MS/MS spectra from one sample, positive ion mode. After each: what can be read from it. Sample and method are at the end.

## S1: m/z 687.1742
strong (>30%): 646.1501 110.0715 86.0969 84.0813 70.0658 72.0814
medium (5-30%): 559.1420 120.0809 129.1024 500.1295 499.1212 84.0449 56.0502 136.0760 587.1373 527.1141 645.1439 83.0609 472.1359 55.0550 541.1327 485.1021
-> Formula candidates: C23H36N4O18P+ 0.34. Small ions: 120.0809 C8H10N+, 110.0715 C5H8N3+, 86.0969 C5H12N+, 84.0813 C5H10N+, 84.0449 C4H6NO+, 83.0609 C4H7N2+, 72.0814 C4H10N+, 70.0658 C4H8N+, 56.0502 C3H6N+, 55.0550 C4H7+. Observed at 163 s.

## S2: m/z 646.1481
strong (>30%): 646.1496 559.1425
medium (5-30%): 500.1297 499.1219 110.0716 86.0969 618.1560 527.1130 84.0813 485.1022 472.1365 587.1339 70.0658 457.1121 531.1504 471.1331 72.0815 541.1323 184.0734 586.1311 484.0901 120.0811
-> Losses from the precursor: CO to 618.1560, C2H4O2 to 586.1311. Small ions: 120.0811 C8H10N+, 110.0716 C5H8N3+, 86.0969 C5H12N+, 84.0813 C5H10N+, 72.0815 C4H10N+, 70.0658 C4H8N+. Observed at 164 s.

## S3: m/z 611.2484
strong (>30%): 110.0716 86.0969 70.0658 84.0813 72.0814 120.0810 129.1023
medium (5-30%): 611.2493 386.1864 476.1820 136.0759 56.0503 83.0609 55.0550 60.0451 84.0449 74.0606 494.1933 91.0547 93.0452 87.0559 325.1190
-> Small ions: 120.0810 C8H10N+, 110.0716 C5H8N3+, 93.0452 C5H5N2+, 91.0547 C7H7+, 87.0559 C3H7N2O+, 86.0969 C5H12N+, 84.0813 C5H10N+, 84.0449 C4H6NO+, 83.0609 C4H7N2+, 74.0606 C3H8NO+, 72.0814 C4H10N+, 70.0658 C4H8N+, 60.0451 C2H6NO+, 56.0503 C3H6N+, 55.0550 C4H7+. Observed at 167 s.

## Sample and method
Sample origin: Golden Syrian hamster
Instrument: Q Exactive Plus
This injection: treatment: antibiotics; health: infected with Leishmania donovani; material: spleen; method: C8 column, positive mode, Q Exactive Plus
Data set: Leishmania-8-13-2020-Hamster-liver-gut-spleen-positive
